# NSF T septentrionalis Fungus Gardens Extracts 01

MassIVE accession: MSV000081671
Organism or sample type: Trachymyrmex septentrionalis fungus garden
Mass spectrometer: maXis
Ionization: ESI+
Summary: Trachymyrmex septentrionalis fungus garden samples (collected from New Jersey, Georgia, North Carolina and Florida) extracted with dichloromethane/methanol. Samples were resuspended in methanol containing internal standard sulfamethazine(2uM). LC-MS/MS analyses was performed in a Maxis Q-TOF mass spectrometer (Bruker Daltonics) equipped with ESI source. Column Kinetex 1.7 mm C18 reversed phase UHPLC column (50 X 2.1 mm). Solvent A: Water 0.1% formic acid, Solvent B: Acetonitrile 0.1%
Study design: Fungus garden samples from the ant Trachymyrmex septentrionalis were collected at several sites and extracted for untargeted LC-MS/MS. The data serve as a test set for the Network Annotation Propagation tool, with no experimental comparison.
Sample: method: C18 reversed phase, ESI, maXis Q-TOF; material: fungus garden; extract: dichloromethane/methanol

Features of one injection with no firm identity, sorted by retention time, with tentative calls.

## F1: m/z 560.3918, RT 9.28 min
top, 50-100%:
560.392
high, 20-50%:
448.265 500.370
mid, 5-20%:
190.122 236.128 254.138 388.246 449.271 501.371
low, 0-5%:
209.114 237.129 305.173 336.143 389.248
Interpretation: Likely formula C31H55NO6 ([M+Na]+, ion C31H55NNaO6+). Estimated probability 0.82.
Peak formulas, by exact mass: m/z 190.122 C12H16NO+; m/z 209.114 C10H18NaO3+; m/z 236.128 C13H18NO3+; m/z 254.138 C13H20NO4+; m/z 305.173 C16H26NaO4+; m/z 388.246 C21H35NNaO4+; m/z 448.265 C23H39NNaO6+; m/z 500.370 C29H51NNaO4+ loss of C2H4O2; m/z 560.392 precursor

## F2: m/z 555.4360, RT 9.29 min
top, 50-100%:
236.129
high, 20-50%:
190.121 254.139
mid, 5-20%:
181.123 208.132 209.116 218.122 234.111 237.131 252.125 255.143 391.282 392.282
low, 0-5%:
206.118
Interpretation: Best ion formula, uncertain: C31H59N2O6+. This ion alone may not settle the call. Estimated probability 0.79.
Peak formulas, by exact mass: m/z 181.123 C11H17O2+; m/z 206.118 C12H16NO2+; m/z 208.132 C12H18NO2+; m/z 236.129 C13H18NO3+; m/z 254.139 C13H20NO4+

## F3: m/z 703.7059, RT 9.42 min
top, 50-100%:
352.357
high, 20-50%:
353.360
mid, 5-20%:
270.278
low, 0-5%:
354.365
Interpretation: Best ion formula, uncertain: C46H91N2O2+. This ion alone may not settle the call. Estimated probability 0.58.
Peak formulas, by exact mass: m/z 270.278 C17H36NO+; m/z 352.357 C23H46NO+

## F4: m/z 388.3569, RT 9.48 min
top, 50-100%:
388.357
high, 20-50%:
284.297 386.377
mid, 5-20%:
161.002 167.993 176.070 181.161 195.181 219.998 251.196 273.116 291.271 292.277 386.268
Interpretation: The ion is C26H46NO+. A better scan would help confirm this.

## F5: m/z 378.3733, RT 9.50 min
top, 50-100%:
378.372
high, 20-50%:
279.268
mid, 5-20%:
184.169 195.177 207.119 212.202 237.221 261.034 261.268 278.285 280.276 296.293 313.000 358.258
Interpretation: Best ion formula, uncertain: C25H48NO+.

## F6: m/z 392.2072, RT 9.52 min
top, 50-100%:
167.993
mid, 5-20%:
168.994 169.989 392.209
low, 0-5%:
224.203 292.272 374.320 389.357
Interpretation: Likely formula C22H33NOS2 ([M+H]+, ion C22H34NOS2+). Estimated probability 0.79.
Peak formulas, by exact mass: m/z 167.993 C7H6NS2+; m/z 392.209 precursor
Possible structures for C22H33NOS2 [M+H]+ (probability): CCCCCCCCCCCCCCC(=O)Sc1nc2ccccc2s1 (in silico) 0.14; none of these 0.86

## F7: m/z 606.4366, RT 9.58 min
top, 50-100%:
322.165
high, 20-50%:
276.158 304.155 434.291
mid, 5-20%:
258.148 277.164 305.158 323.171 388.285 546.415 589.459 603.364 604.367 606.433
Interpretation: Ranked ion formulas (unconfirmed): C35H60NO7+, score 0.53. Assuming C35H60NO7+: assigned ions: 546.415 C33H56NO5+, 434.291 C25H40NO5+, 388.285 C24H38NO3+, 322.165 C17H24NO5+, 304.155 C17H22NO4+, 276.158 C16H22NO3+, 258.148 C16H20NO2+.

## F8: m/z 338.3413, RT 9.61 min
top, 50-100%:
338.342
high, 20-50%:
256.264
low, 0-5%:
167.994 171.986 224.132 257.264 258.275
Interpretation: Tentatively N-cyclohexylhexadecanamide, CCCCCCCCCCCCCCCC(=O)NC1CCCCC1 or a related isomer (C22H43NO, [M+H]+). A better scan would help confirm this. Estimated probability 0.67.
Peak formulas, by exact mass: m/z 256.264 C16H34NO+ loss of C6H10; m/z 338.342 precursor
Possible structures for C22H43NO [M+H]+ (probability): N-cyclohexylhexadecanamide, CCCCCCCCCCCCCCCC(=O)NC1CCCCC1 0.67; none of these 0.33

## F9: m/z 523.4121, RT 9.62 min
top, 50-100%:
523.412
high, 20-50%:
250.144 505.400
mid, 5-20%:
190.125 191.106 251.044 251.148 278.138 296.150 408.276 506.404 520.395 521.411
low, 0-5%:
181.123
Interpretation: Precursor loses H2O to 505.400. Ranked ion formulas (unconfirmed): C30H55N2O5+, score 0.37.

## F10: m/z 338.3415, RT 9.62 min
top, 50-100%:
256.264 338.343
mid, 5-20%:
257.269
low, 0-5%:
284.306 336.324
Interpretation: Likely formula C22H43NO ([M+H]+, ion C22H44NO+). A better scan would help confirm this. Estimated probability 0.87.
Peak formulas, by exact mass: m/z 256.264 C16H34NO+ loss of C6H10; m/z 338.343 precursor
Possible structures for C22H43NO [M+H]+ (probability): N-cyclohexylhexadecanamide, CCCCCCCCCCCCCCCC(=O)NC1CCCCC1 0.19; none of these 0.81

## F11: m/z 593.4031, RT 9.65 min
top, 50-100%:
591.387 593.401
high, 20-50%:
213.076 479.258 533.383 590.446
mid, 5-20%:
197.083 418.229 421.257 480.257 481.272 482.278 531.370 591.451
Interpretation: Best ion formula, uncertain: C32H58NaO8+. A better scan would help confirm this.

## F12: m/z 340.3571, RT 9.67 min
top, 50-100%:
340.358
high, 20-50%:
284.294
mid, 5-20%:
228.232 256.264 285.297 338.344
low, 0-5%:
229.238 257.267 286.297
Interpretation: The ion is C22H46NO+. A better scan would help confirm this. Estimated probability 0.90.
Peak formulas, by exact mass: m/z 228.232 C14H30NO+; m/z 256.264 C16H34NO+ loss of C6H12; m/z 284.294 C18H38NO+ loss of C4H8; m/z 340.358 precursor

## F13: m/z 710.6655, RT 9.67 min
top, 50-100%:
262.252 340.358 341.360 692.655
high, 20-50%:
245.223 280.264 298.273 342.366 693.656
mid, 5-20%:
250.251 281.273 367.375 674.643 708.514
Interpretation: The ion is C44H88NO5+. Class: Sphingolipids. Estimated probability 0.95.
Peak formulas, by exact mass: m/z 262.252 C18H32N+; m/z 280.264 C18H34NO+; m/z 298.273 C18H36NO2+; m/z 340.358 C22H46NO+; m/z 674.643 C44H84NO3+ loss of 2 H2O; m/z 692.655 C44H86NO4+ loss of H2O

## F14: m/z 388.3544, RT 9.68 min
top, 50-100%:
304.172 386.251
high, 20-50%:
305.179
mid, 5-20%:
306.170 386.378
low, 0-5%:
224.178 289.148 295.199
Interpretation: The ion is C24H47NNaO+. This ion alone may not settle the call. Much of the strong signal is not assigned to this ion.

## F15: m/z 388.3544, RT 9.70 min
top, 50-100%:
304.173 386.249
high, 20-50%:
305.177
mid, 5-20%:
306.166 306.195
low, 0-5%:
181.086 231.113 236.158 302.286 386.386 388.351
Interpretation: The ion is C24H47NNaO+. This ion alone may not settle the call. Much of the strong signal is not assigned to this ion.
